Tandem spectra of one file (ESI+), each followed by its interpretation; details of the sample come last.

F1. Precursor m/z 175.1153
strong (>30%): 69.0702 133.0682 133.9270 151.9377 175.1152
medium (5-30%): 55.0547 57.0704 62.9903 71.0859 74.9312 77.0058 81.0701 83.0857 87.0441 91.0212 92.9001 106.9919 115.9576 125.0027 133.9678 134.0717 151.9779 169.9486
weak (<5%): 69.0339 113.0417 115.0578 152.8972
Ion formula probably C9H19OS+. Confidence 0.55. Retention time: 1.3 min.
Annotated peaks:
m/z 175.1152 C9H19OS+ (precursor)
m/z 133.0682 C6H13OS+ (C3H6 lost)
m/z 115.0578 C6H11S+ (C3H8O lost)
m/z 113.0417 C6H9S+ (C3H10O lost)
m/z 91.0212 C3H7OS+ (C6H12 lost)
m/z 83.0857 C6H11+ (C3H8OS lost)
m/z 81.0701 C6H9+ (C3H10OS lost)
m/z 77.0058 C2H5OS+ (C7H14 lost)
m/z 71.0859 C5H11+
m/z 69.0702 C5H9+
m/z 69.0339 C4H5O+
m/z 62.9903 CH3OS+
m/z 57.0704 C4H9+
m/z 55.0547 C4H7+
Ranked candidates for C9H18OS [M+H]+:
CCCCCCCCC=S=O (in silico) 0.13
other 0.87

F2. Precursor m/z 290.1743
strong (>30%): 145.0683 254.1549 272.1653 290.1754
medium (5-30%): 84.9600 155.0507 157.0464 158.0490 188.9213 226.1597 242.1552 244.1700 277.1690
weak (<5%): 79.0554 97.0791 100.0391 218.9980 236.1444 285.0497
Ion formula probably C17H24NO3+. A better scan would help confirm this. Confidence 0.77. Retention time: 1.3 min.
Annotated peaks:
m/z 290.1754 C17H24NO3+ (precursor)
m/z 277.1690 C16H23NO3+•
m/z 272.1653 C17H22NO2+ (H2O lost)
m/z 254.1549 C17H20NO+ (2 H2O lost)
m/z 244.1700 C16H22NO+ (CH2O2 lost)
m/z 242.1552 C16H20NO+ (CH4O2 lost)
m/z 236.1444 C17H18N+ (3 H2O lost)
m/z 226.1597 C16H20N+ (CH2O2 + H2O lost)
m/z 100.0391 C4H6NO2+

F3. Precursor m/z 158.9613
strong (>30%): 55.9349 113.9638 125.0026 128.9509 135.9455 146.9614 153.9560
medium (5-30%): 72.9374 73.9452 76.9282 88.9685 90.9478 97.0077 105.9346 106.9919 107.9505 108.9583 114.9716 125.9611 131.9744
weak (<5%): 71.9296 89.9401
Reads as inorganic or metal-containing ion. Confidence 0.80. Retention time: 1.3 min.

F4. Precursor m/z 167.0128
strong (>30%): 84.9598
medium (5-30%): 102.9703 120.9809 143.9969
Reads as inorganic or metal-containing ion. Confidence 0.80. Retention time: 1.3 min.

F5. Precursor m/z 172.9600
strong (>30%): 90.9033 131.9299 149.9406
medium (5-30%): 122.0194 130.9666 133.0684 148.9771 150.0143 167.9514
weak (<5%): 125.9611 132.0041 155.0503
Reads as inorganic or metal-containing ion. Confidence 0.80. Retention time: 1.3 min.

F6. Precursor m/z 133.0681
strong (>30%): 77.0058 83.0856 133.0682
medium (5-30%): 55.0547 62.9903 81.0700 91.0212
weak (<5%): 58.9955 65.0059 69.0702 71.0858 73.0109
Likely formula C6H12OS ([M+H]+, ion C6H13OS+). Confidence 0.87. Retention time: 1.4 min.
Annotated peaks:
m/z 133.0682 C6H13OS+ (precursor)
m/z 91.0212 C3H7OS+ (C3H6 lost)
m/z 83.0856 C6H11+ (H2OS lost)
m/z 81.0700 C6H9+ (H4OS lost)
m/z 77.0058 C2H5OS+ (C4H8 lost)
m/z 73.0109 C3H5S+ (C3H8O lost)
m/z 71.0858 C5H11+ (CH2OS lost)
m/z 69.0702 C5H9+ (CH4OS lost)
m/z 65.0059 CH5OS+ (C5H8 lost)
m/z 62.9903 CH3OS+ (C5H10 lost)
m/z 58.9955 C2H3S+ (C4H10O lost)
m/z 55.0547 C4H7+ (C2H6OS lost)
Ranked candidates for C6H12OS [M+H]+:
1-sulfinylhexane, CCCCCC=S=O 0.37
3-methyl-1-sulfinylpentane, CCC(C)CC=S=O 0.14
other 0.49

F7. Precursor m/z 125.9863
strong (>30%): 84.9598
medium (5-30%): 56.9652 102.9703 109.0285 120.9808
Reads as calcium adduct ion (CaC3H4NO2+). Confidence 0.65. Retention time: 1.4 min.

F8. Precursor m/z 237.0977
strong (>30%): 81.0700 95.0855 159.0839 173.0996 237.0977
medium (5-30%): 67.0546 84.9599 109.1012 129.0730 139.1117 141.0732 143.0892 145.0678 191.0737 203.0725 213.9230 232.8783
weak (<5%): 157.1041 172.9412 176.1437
Ion formula probably C10H21O2S2+. Confidence 0.56. Retention time: 1.4 min.
Annotated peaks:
m/z 237.0977 C10H21O2S2+ (precursor)
m/z 173.0996 C9H17OS+ (CH4OS lost)
m/z 159.0839 C8H15OS+ (C2H6OS lost)
m/z 157.1041 C9H17S+ (CH4O2S lost)
m/z 145.0678 C7H13OS+ (C3H8OS lost)
m/z 143.0892 C8H15S+ (C2H6O2S lost)
m/z 141.0732 C8H13S+ (C2H8O2S lost)
m/z 139.1117 C9H15O+ (CH6OS2 lost)
m/z 129.0730 C7H13S+
m/z 109.1012 C8H13+
m/z 95.0855 C7H11+
m/z 81.0700 C6H9+
m/z 67.0546 C5H7+

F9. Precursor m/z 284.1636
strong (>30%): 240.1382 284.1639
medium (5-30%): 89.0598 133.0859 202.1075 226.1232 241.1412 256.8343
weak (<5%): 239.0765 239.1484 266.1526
Candidate ion formulas, none certain: C18H22NO2+ 0.74. The first would be C18H21NO2 as [M+H]+. If C18H22NO2+: fragment formulas: 240.1382 C16H18NO+, 226.1232 C15H16NO+. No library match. Retention time: 1.4 min.

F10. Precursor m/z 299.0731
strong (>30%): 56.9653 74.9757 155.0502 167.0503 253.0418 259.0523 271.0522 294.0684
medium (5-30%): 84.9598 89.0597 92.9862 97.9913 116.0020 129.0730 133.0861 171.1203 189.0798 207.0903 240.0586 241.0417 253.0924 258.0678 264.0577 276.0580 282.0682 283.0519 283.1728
Reads as calcium adduct ion (CaC11H19N2O3S+). Confidence 0.57. Retention time: 1.4 min.

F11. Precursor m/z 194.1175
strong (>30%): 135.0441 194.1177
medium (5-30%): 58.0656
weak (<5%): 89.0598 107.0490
Likely formula C11H16NO2 ([M]+, ion C11H16NO2+). Confidence 0.88. Retention time: 1.4 min.
Annotated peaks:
m/z 194.1177 C11H16NO2+ (precursor)
m/z 135.0441 C8H7O2+ (C3H9N lost)
m/z 107.0490 C7H7O+ (C4H9NO lost)
m/z 58.0656 C3H8N+
Ranked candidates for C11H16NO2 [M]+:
(4-carboxyphenyl)methyl-trimethylazanium, C[N+](C)(C)Cc1ccc(C(=O)O)cc1 0.57
(3-carboxyphenyl)methyl-trimethylazanium, C[N+](C)(C)Cc1cccc(C(=O)O)c1 0.06
other 0.37

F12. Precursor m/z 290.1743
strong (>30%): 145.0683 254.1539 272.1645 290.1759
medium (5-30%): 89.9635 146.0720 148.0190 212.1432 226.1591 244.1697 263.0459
Ion formula probably C17H24NO3+. Confidence 0.81. Retention time: 1.5 min.
Annotated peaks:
m/z 290.1759 C17H24NO3+ (precursor)
m/z 272.1645 C17H22NO2+ (H2O lost)
m/z 254.1539 C17H20NO+ (2 H2O lost)
m/z 244.1697 C16H22NO+ (CH2O2 lost)
m/z 226.1591 C16H20N+ (CH2O2 + H2O lost)
m/z 212.1432 C15H18N+ (C2H6O3 lost)

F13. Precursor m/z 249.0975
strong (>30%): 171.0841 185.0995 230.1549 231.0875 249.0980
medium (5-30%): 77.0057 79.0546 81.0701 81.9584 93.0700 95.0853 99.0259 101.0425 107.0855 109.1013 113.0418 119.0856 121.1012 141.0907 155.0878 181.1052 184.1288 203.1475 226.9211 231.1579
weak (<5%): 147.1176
Mass differences fit H2O to 231.0875. By mass alone: 81.0701 C6H9+, 79.0546 C6H7+. No formula scored well. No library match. Retention time: 1.5 min.

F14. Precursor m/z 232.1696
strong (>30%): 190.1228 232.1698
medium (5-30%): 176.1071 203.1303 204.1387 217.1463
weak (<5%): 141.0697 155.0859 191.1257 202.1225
Likely formula C15H21NO ([M+H]+, ion C15H22NO+). Confidence 0.85. Retention time: 1.5 min.
Annotated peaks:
m/z 232.1698 C15H22NO+ (precursor)
m/z 217.1463 C14H19NO+•
m/z 204.1387 C13H18NO+ (C2H4 lost)
m/z 203.1303 C13H17NO+•
m/z 202.1225 C13H16NO+ (C2H6 lost)
m/z 190.1228 C12H16NO+ (C3H6 lost)
m/z 176.1071 C11H14NO+ (C4H8 lost)
m/z 155.0859 C12H11+ (C3H11NO lost)

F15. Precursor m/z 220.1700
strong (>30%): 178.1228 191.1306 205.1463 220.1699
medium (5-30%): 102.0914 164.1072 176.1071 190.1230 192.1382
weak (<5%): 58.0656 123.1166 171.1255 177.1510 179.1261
Likely formula C14H21NO ([M+H]+, ion C14H22NO+). Confidence 0.87. Retention time: 1.5 min.
Annotated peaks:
m/z 220.1699 C14H22NO+ (precursor)
m/z 205.1463 C13H19NO+•
m/z 192.1382 C12H18NO+ (C2H4 lost)
m/z 191.1306 C12H17NO+•
m/z 190.1230 C12H16NO+ (C2H6 lost)
m/z 178.1228 C11H16NO+ (C3H6 lost)
m/z 176.1071 C11H14NO+ (C3H8 lost)
m/z 164.1072 C10H14NO+ (C4H8 lost)
m/z 123.1166 C9H15+ (C5H7NO lost)
m/z 102.0914 C5H12NO+
m/z 58.0656 C3H8N+

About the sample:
Source given for the study: environmental samples
Mass spectrometer: Q Exactive
Preparation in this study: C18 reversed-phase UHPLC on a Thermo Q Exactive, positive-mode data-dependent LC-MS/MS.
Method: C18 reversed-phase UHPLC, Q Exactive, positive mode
Title: EMP 500 Metabolomics
Accession: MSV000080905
